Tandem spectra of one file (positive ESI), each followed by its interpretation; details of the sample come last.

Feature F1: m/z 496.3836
strong (>30%): 227.201 [C14H27O2+] 496.384 [C25H54NO8+ precursor]
medium (5-30%): 228.204
weak (<5%): 103.040 147.100 229.206 269.244 415.171 479.363
Call: Ion formula probably C25H54NO8+. This ion alone may not settle the call. Retention time: 6.9 min.

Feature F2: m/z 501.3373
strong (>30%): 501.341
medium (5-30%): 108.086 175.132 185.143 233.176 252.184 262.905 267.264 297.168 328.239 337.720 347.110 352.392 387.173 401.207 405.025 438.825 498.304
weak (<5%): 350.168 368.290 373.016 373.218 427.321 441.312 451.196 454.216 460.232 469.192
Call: Ion formula probably C25H50NaO8+. This ion alone may not settle the call. Retention time: 6.9 min.

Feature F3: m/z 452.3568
strong (>30%): 227.201 [C14H27O2+]
medium (5-30%): 228.203 452.359 [C23H50NO7+ precursor]
weak (<5%): 103.076 147.098
Call: Ion formula probably C23H50NO7+. Retention time: 6.9 min.
Candidates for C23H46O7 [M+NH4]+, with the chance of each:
  CCCCCCCCCCCC(=O)OCCOCCOCCOCCOCCOC 0.48
  other 0.52

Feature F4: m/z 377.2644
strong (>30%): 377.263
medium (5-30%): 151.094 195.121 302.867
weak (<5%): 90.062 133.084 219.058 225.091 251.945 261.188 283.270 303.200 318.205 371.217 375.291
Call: Ion formula probably C21H38NaO4+. This ion alone may not settle the call. Retention time: 6.9 min.

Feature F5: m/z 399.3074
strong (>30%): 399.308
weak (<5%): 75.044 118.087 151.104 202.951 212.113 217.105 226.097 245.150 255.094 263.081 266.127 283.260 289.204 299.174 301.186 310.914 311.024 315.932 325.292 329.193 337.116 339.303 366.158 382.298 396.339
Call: Composition C21H44NaO5+; not identified further. This ion alone may not settle the call. Retention time: 6.9 min.

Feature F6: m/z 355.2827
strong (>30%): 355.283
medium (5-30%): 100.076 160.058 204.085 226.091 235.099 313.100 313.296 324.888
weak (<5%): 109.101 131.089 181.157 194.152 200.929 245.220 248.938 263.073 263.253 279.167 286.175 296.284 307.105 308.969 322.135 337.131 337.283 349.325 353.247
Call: Ion formula probably C21H39O4+. A better scan would help confirm this. Retention time: 6.9 min.

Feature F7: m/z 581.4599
strong (>30%): 131.106 [C7H15O2+] 149.118 [C7H17O3+] 203.164 [C11H23O3+] 269.247 [C17H33O2+] 581.458 [C31H65O9+ precursor]
medium (5-30%): 91.074 [C4H11O2+] 113.095 [C7H13O+] 132.110 145.120 145.144 163.129 185.083 [C9H13O4+] 217.184 221.173 [C11H25O4+] 275.221 [C15H31O4+] 276.220 281.250 [C18H33O2+] 283.261 [C18H35O2+] 284.267 289.230 293.231 [C15H33O5+] 294.241 347.273 348.282 365.284 419.342 [C23H47O6+] 501.374 [C28H53O7+ loss of C3H12O2] 578.341
Call: Ion C31H65O9+, likely [M+H]+ of C31H64O9; structure open. Retention time: 7.0 min.
Candidates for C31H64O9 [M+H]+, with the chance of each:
  OCCCCOCCCCOCCCCOCCCCOCCCCOCCCCOCCCCOCCCO (in silico) 0.15
  other 0.85

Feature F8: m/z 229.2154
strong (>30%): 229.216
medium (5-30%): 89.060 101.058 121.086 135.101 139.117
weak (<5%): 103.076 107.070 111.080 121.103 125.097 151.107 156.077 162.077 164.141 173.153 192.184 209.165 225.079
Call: Composition C14H29O2+; not identified further. A better scan would help confirm this. Retention time: 7.0 min.

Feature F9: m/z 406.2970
strong (>30%): 140.037 [C3H10NO3S+] 406.299 [C21H44NO4S+ precursor]
medium (5-30%): 141.043 142.035
weak (<5%): 324.325
Call: Ion C21H44NO4S+, likely [M+H]+ of C21H43NO4S; structure open. Retention time: 7.0 min.
Candidates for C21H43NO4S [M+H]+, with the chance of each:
  2-[methyl(octadecanoyl)amino]ethanesulfonic acid, CCCCCCCCCCCCCCCCCC(=O)N(C)CCS(=O)(=O)O 0.50
  other 0.50

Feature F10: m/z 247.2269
strong (>30%): 229.216 [C14H29O2+ loss of H2O] 247.228 [C14H31O3+ precursor]
medium (5-30%): 89.061 124.093 125.095 [C8H13O+] 230.221
weak (<5%): 97.062 108.091 111.080 117.088 121.102 139.113 140.943 189.060 189.168 190.106 191.186 211.149
Call: Ion formula probably C14H31O3+. A better scan would help confirm this. Retention time: 7.0 min.

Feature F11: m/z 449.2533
strong (>30%): 369.296 [C20H42NaO4+ loss of SO3]
medium (5-30%): 255.241 370.301 449.260 [C20H42NaO7S+ precursor]
weak (<5%): 133.090 155.095 269.234 324.323 335.094 370.262 384.205 415.330
Call: [M+Na]+ of C20H42O7S; a weak lead is 2-[2-(2-tetradecoxyethoxy)ethoxy]ethyl hydrogen sulfate, CCCCCCCCCCCCCCOCCOCCOCCOS(=O)(=O)O or something close to it. Class: Organic sulfuric acids and derivatives. Retention time: 7.0 min.
Candidates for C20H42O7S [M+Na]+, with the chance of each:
  2-[2-(2-tetradecoxyethoxy)ethoxy]ethyl hydrogen sulfate, CCCCCCCCCCCCCCOCCOCCOCCOS(=O)(=O)O 0.52
  1-[2-(2-dodecoxyethoxy)ethoxy]butan-2-yl hydrogen sulfate, CCCCCCCCCCCCOCCOCCOCC(CC)OS(=O)(=O)O 0.04
  1,1,1-triethoxytetradecan-2-yl hydrogen sulfate, CCCCCCCCCCCCC(OS(=O)(=O)O)C(OCC)(OCC)OCC 0.03
  other 0.41

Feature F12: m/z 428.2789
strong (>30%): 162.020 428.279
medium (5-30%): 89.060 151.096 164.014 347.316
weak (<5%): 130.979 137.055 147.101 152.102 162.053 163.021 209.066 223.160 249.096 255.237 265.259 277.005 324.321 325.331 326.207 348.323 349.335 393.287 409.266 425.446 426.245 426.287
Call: Ion formula probably C20H43O7S+. The selected precursor is its M+1 isotope peak. Retention time: 7.0 min.

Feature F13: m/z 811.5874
strong (>30%): 406.299
medium (5-30%): 140.038 [C3H10NO3S+] 407.301 408.301
Call: Ion formula probably C42H87N2O8S2+. This ion alone may not settle the call. Retention time: 7.1 min.

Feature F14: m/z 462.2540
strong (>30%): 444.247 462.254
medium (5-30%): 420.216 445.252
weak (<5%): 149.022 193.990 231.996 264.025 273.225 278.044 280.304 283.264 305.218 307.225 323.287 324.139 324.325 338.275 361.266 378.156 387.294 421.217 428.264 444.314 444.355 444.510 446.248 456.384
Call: Neutral losses: H2O to 444.247. Ranked ion formulas (unconfirmed): C22H42NO5P2+ (71% of fragment height). Retention time: 7.1 min.

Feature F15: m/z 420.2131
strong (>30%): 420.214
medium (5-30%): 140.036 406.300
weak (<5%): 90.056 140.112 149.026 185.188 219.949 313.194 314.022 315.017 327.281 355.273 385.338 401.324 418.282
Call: Ion formula probably C24H31NNaO4+. This ion alone may not settle the call. Retention time: 7.1 min.

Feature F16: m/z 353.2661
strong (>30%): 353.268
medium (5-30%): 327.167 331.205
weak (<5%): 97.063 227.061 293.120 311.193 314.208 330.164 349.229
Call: Composition C19H38NaO4+; not identified further. This ion alone may not settle the call. Retention time: 7.1 min.

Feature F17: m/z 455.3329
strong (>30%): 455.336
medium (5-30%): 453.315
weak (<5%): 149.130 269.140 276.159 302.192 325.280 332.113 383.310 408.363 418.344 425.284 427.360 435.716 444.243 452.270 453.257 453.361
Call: Composition C24H48NaO6+; not identified further. This ion alone may not settle the call. Retention time: 7.2 min.

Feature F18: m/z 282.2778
strong (>30%): 282.277 [C18H36NO+ precursor]
medium (5-30%): 97.104 111.083 125.134 [C9H17+] 126.126 [C8H16N+] 128.108 [C7H14NO+] 139.112 [C9H15O+] 139.149 [C10H19+] 149.134 [C11H17+] 153.163 [C11H21+] 156.140 [C9H18NO+] 165.161 170.174 180.205 184.212 197.064 198.197 226.216 [C14H28NO+ loss of C4H8] 247.243 [C18H31+ loss of H2O + NH3] 248.250 265.251 [C18H33O+ loss of NH3]
weak (<5%): 111.112 151.146 177.159 181.158 [C12H21O+] 213.203 240.233 [C15H30NO+ loss of C3H6] 266.253
Call: Ion formula probably C18H36NO+. Retention time: 7.2 min.

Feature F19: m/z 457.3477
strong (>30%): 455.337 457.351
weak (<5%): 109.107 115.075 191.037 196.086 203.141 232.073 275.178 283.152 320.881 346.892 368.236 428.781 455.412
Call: Ion formula probably C26H49O6+. A better scan would help confirm this. Retention time: 7.3 min.

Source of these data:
Species: Homo sapiens
Acquired on: maXis
Study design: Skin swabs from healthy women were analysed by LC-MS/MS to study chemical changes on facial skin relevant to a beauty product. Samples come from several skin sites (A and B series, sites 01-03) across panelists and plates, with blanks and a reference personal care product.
Material: facial skin swab
Clinical group: healthy
Method: C18 reverse phase, ESI positive, maXis
Extract: ethanol-water 1:1
Dataset: Shiseido skin samples
